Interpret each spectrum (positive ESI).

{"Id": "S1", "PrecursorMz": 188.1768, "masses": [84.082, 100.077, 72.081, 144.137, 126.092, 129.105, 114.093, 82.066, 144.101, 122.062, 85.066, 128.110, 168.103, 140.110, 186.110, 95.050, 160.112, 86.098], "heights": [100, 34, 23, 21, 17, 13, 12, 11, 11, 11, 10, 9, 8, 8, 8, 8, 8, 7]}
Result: Ion C9H22N3O+, likely [M+H]+ of C9H21N3O; structure open. Estimated probability 0.84. Retention 0.2 min.
Fragment ions: 72.081 = C4H10N+ | 82.066 = C5H8N+ | 84.082 = C5H10N+ | 95.050 = C6H7O+ (C3H15N3 lost) | 100.077 = C5H10NO+ (C4H12N2 lost) | 114.093 = C6H12NO+ (C3H10N2 lost)
Chance of each structure for C9H21N3O [M+H]+: N1-Acetylspermidine, CC(=O)NCCCNCCCCN 0.15 | N8-Acetylspermidine, CC(=O)NCCCCNCCCN 0.04 | something else 0.81

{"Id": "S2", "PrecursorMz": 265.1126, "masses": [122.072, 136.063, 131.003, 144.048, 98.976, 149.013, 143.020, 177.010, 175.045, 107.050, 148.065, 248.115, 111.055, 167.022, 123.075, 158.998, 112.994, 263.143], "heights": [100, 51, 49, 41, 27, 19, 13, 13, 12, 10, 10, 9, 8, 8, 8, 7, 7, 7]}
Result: Tentative composition C12H17N4OS+. Likely class: Diazines. Estimated probability 0.89. Retention 0.2 min.
Fragment ions: 107.050 = C7H7O+ | 111.055 = C5H7N2O+ | 122.072 = C6H8N3+ | 144.048 = C6H10NOS+ | 175.045 = C10H9NS+•

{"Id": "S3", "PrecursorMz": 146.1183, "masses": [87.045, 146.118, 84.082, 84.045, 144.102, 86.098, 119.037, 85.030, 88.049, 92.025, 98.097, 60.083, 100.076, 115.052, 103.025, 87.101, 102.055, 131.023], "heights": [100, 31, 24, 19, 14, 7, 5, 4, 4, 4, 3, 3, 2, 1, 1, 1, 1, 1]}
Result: Tentatively Acetylcholine, CC(=O)OCC[N+](C)(C)C (C7H16NO2, [M]+). Estimated probability 0.55. Retention 0.2 min.
Fragment ions: 84.045 = C4H6NO+ (C3H10O lost) | 84.082 = C5H10N+ (C2H6O2 lost) | 86.098 = C5H12N+ (C2H4O2 lost) | 87.045 = C4H7O2+ (C3H9N lost) | 146.118 = C7H16NO2+ precursor
Chance of each structure for C7H16NO2 [M]+: Acetylcholine, CC(=O)OCC[N+](C)(C)C 0.55 | Deoxycarnitine, C[N+](C)(C)CCCC(=O)O 0.09 | something else 0.36

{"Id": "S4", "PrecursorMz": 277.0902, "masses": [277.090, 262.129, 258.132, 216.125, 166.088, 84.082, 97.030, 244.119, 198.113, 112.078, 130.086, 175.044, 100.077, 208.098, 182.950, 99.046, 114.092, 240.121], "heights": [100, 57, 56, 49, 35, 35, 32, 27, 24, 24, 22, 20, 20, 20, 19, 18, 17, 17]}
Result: Fragments with one fitting formula: 97.030 C5H5O2+. Retention 0.2 min.

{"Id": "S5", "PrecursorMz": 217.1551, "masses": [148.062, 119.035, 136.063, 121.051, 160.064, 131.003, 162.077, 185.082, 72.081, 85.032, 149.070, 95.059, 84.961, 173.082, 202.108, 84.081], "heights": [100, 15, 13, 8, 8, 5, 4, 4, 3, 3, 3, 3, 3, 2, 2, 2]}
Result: Tentative composition C10H21N2O3+. This spectrum alone may not be enough to confirm it. Much of the strong signal is not assigned to this ion. Retention 0.4 min.

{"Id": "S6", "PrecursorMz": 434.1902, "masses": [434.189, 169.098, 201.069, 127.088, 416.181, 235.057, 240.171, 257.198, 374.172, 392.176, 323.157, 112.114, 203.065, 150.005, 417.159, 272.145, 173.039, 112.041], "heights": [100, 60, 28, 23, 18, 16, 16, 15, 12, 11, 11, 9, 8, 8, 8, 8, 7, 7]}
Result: Ion C17H32N5O4S2+, likely [M+H]+ of C17H31N5O4S2; structure open. A better scan would help confirm this. Estimated probability 0.79. Retention 0.4 min.
Fragment ions: 127.088 = C6H11N2O+ | 169.098 = C8H13N2O2+ | 201.069 = C8H13N2O2S+ | 203.065 = C11H11N2S+ | 240.171 = C12H22N3O2+ | 257.198 = C12H25N4O2+ | 272.145 = C12H22N3O2S+ | 416.181 = C17H30N5O3S2+ (H2O lost) | 434.189 = C17H32N5O4S2+ precursor

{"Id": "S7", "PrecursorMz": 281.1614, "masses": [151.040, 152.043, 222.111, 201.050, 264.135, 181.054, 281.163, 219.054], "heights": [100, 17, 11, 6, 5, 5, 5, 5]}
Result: Tentative formulas, best first: C13H21N4O3+ (score 0.84, explains 46%). The first would be C13H20N4O3 as [M+H]+. Assuming C13H21N4O3+: fragments: 264.135 C13H18N3O3+, 151.040 C8H7O3+. Retention 1.7 min.

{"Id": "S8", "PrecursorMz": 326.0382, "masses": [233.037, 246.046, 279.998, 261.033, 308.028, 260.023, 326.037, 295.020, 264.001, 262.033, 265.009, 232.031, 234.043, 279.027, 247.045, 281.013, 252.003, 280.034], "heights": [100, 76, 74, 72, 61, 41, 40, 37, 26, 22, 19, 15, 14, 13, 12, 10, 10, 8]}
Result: Ion formula C11H12N5O3S2+; adduct and structure open. Estimated probability 0.95. Retention 2.1 min.
Fragment ions: 246.046 = C10H8N5OS+ (CH4O2S lost) | 261.033 = C10H7N5O2S+• | 265.009 = C9H7N5OS2+• | 279.027 = C10H9N5OS2+• | 279.998 = C9H6N5O2S2+ (C2H6O lost) | 280.034 = C10H10N5OS2+ (CH2O2 lost) | 295.020 = C10H9N5O2S2+• | 308.028 = C11H10N5O2S2+ (H2O lost) | 326.037 = C11H12N5O3S2+ precursor

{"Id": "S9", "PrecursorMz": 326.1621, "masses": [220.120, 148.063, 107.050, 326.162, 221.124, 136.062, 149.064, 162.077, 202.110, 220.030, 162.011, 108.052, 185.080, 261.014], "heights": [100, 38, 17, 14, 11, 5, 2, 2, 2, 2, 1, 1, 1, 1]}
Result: Fragments with one fitting formula: 107.050 C7H7O+. Retention 2.2 min.

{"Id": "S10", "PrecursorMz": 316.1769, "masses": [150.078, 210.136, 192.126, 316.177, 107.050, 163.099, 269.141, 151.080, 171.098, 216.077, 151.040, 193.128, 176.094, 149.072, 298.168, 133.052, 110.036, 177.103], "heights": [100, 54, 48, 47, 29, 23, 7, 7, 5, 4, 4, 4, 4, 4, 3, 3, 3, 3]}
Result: Fragments with one fitting formula: 107.050 C7H7O+. Retention 2.2 min.

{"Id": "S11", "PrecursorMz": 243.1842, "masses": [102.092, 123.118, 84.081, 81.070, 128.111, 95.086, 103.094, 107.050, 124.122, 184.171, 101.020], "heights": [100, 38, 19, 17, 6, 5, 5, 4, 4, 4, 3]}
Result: Fragments with one fitting formula: 123.118 C9H15+, 95.086 C7H11+, 84.081 C5H10N+, 81.070 C6H9+. Often a marker: 84.081 (lysine or pipecolate immonium); isomers are possible. Retention 2.2 min.

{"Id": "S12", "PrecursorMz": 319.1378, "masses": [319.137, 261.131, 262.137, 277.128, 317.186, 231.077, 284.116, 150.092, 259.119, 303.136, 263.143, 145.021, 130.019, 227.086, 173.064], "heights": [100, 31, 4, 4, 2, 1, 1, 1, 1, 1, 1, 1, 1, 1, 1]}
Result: Tentative composition C12H24NaO8+. Estimated probability 0.61. Retention 2.3 min.
Fragment ions: 261.131 = C10H22NaO6+ (C2H2O2 lost) | 277.128 = C10H22NaO7+ (C2H2O lost) | 319.137 = C12H24NaO8+ precursor

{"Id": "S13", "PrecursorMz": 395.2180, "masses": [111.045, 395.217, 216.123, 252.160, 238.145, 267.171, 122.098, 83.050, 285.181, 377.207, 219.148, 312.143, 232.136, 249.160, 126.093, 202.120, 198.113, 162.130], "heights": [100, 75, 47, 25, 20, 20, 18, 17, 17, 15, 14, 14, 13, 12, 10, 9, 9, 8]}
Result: Tentative formulas, best first: C20H31N2O6+ (score 0.68, explains 79%). The first would be C20H30N2O6 as [M+H]+. Assuming C20H31N2O6+: peaks explained: 377.207 C20H29N2O5+, 285.181 C14H25N2O4+, 267.171 C14H23N2O3+, 252.160 C14H22NO3+, 238.145 C13H20NO3+, 232.136 C14H18NO2+, 216.123 C10H18NO4+, 198.113 C10H16NO3+, 162.130 C11H16N+, 126.093 C7H12NO+, 122.098 C8H12N+, 111.045 C6H7O2+, 83.050 C5H7O+. Losses from the precursor: H2O to 377.207, C6H10O4 to 249.160. Retention 2.3 min.

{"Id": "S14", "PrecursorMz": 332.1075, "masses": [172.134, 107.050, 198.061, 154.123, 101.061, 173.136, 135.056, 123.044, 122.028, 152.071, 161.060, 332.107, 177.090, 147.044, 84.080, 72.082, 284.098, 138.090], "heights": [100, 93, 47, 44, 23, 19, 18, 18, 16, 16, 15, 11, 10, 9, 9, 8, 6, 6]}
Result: Ion formula C16H18N3O3S+; adduct and structure open. A better scan would help confirm this. Retention 2.4 min.

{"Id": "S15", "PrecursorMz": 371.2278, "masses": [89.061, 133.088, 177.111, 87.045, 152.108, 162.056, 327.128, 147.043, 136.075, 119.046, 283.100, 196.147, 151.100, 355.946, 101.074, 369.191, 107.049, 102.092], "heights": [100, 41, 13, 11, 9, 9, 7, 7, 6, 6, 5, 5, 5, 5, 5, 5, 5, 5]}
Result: [M+H]+ of C16H34O9, probably Octaethylene glycol, OCCOCCOCCOCCOCCOCCOCCOCCO. Likely class: Organooxygen compounds. A better scan would help confirm this. Estimated probability 0.75. Retention 2.4 min.
Fragment ions: 87.045 = C4H7O2+ | 89.061 = C4H9O2+ from *CCOCCO | 107.049 = C7H7O+ | 133.088 = C6H13O3+ from *CCOCCOCCO
Chance of each structure for C16H34O9 [M+H]+: Octaethylene glycol, OCCOCCOCCOCCOCCOCCOCCOCCO 0.75 | something else 0.25

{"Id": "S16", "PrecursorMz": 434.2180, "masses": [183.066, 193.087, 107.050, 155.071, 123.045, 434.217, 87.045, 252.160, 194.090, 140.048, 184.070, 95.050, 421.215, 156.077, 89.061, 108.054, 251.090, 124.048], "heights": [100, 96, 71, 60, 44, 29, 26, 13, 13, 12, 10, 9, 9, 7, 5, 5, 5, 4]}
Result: Fragments with one fitting formula: 123.045 C7H7O2+, 107.050 C7H7O+, 95.050 C6H7O+, 89.061 C4H9O2+. Retention 2.5 min.

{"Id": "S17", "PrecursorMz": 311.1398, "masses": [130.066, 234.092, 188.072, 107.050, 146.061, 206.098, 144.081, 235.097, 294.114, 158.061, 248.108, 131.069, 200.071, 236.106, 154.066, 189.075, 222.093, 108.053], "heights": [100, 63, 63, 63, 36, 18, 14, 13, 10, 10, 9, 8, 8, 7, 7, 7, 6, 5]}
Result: [M+H]+ of C18H18N2O3; a weak lead is O=C(O)C(Cc1c[nH]c2ccccc12)NCc1ccc(O)cc1 or something close to it. Estimated probability 0.51. Retention 2.5 min.
Fragment ions: 107.050 = C7H7O+ | 130.066 = C9H8N+ | 144.081 = C10H10N+ | 146.061 = C9H8NO+ | 154.066 = C11H8N+ | 158.061 = C10H8NO+ | 188.072 = C11H10NO2+ | 200.071 = C12H10NO2+ | 206.098 = C15H12N+ | 222.093 = C15H12NO+ (C3H7NO2 lost) | 234.092 = C16H12NO+ (C2H7NO2 lost) | 248.108 = C17H14NO+ (CH5NO2 lost) | 294.114 = C18H16NO3+ (NH3 lost)
Chance of each structure for C18H18N2O3 [M+H]+: O=C(O)C(Cc1c[nH]c2ccccc12)NCc1ccc(O)cc1 0.28 | O=C(O)C(Cc1c[nH]c2ccccc12)NCc1ccccc1O 0.04 | something else 0.68

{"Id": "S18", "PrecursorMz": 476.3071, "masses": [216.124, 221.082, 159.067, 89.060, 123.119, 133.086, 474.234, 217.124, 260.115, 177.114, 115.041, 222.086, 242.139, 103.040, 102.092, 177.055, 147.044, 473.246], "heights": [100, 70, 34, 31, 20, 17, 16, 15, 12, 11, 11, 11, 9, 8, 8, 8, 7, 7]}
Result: Tentative composition C20H46NO11+. Another ion of the same compound would help confirm this. Estimated probability 0.62. Retention 2.5 min.
Fragment ions: 89.060 = C4H9O2+ | 103.040 = C4H7O3+ | 147.044 = C9H7O2+ | 216.124 = C10H18NO4+ | 221.082 = C12H13O4+ | 242.139 = C12H20NO4+ | 260.115 = C11H18NO6+

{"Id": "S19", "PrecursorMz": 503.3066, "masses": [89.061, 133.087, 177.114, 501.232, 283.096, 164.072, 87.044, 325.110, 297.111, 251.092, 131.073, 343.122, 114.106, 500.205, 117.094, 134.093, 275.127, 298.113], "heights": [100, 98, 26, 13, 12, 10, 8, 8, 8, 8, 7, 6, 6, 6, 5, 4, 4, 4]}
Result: [M+H]+ of C22H46O12, probably undecaethylene glycol, OCCOCCOCCOCCOCCOCCOCCOCCOCCOCCOCCO. Likely class: Organooxygen compounds. A better scan would help confirm this. Estimated probability 0.79. Retention 2.6 min.
Fragment ions: 87.044 = C4H7O2+ | 89.061 = C4H9O2+ from *CCOCCO | 133.087 = C6H13O3+ from *CCOCCOCCO | 177.114 = C8H17O4+ from *CCOCCOCCOCCO | 251.092 = C13H15O5+
Chance of each structure for C22H46O12 [M+H]+: undecaethylene glycol, OCCOCCOCCOCCOCCOCCOCCOCCOCCOCCOCCO 0.79 | something else 0.21

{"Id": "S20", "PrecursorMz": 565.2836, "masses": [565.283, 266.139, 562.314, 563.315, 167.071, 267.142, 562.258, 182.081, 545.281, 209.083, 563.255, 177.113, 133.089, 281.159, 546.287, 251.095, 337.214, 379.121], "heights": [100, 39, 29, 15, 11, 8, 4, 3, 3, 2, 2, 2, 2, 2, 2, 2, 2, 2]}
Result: Ion formula C24H46NaO13+; adduct and structure open. Another ion of the same compound would help confirm this. Retention 2.6 min.

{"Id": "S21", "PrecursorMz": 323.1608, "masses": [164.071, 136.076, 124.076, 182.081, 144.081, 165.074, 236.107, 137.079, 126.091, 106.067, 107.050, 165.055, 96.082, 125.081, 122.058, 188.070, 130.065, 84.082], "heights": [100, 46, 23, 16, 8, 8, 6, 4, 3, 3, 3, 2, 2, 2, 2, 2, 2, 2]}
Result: Tentative composition C16H23N2O5+. Estimated probability 0.51. Retention 2.6 min.
Fragment ions: 124.076 = C7H10NO+ | 136.076 = C8H10NO+ | 144.081 = C10H10N+ | 164.071 = C9H10NO2+ | 182.081 = C9H12NO3+

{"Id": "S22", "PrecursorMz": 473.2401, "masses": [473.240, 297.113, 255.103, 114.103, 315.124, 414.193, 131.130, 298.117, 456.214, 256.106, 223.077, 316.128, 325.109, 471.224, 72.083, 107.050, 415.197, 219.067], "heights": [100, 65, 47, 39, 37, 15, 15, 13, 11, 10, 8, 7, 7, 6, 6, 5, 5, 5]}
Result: Tentative formulas, best first: C24H33N4O6+ (score 0.82, explains 90%). The first would be C24H32N4O6 as [M+H]+. Assuming C24H33N4O6+: assigned ions: 456.214 C24H30N3O6+, 414.193 C23H28NO6+, 325.109 C19H17O5+, 315.124 C18H19O5+, 297.113 C18H17O4+, 255.103 C16H15O3+, 223.077 C15H11O2+, 219.067 C12H11O4+, 131.130 C5H15N4+, 114.103 C5H12N3+, 107.050 C7H7O+. Losses from the precursor: NH3 to 456.214. Retention 2.6 min.

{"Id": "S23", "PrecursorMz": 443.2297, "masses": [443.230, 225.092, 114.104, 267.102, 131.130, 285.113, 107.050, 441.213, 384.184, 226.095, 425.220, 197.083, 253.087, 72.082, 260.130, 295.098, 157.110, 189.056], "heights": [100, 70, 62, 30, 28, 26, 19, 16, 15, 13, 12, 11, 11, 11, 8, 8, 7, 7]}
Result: Ion C23H31N4O5+, likely [M+H]+ of C23H30N4O5; structure open. Estimated probability 0.89. Retention 2.6 min.
Fragment ions: 72.082 = C4H10N+ | 107.050 = C7H7O+ | 114.104 = C5H12N3+ | 131.130 = C5H15N4+ | 157.110 = C6H13N4O+ | 189.056 = C11H9O3+ | 225.092 = C15H13O2+ | 253.087 = C16H13O3+ | 260.130 = C15H18NO3+ | 267.102 = C17H15O3+ | 285.113 = C17H17O4+ | 295.098 = C18H15O4+ | 384.184 = C22H26NO5+ (CH5N3 lost) | 425.220 = C23H29N4O4+ (H2O lost) | 443.230 = C23H31N4O5+ precursor

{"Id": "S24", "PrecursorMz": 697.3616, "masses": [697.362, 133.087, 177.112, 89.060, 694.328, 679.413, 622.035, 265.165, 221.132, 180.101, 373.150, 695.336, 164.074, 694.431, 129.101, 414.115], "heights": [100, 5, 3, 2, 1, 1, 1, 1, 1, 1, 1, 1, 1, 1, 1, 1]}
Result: Fragments with one fitting formula: 133.087 C6H13O3+, 89.060 C4H9O2+. Often a marker: 133.087 (polyethylene glycol unit), 89.060 (polyethylene glycol unit); isomers are possible. Retention 2.6 min.

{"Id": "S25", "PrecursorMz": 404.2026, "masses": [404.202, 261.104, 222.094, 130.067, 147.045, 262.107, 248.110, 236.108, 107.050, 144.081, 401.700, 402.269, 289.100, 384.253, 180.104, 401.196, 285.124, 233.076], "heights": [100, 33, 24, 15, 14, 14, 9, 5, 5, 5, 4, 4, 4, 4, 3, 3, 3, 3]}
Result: Fragments with one fitting formula: 144.081 C10H10N+, 130.067 C9H8N+, 107.050 C7H7O+. Often a marker: 130.067 (indole methylene); isomers are possible. Retention 2.7 min.
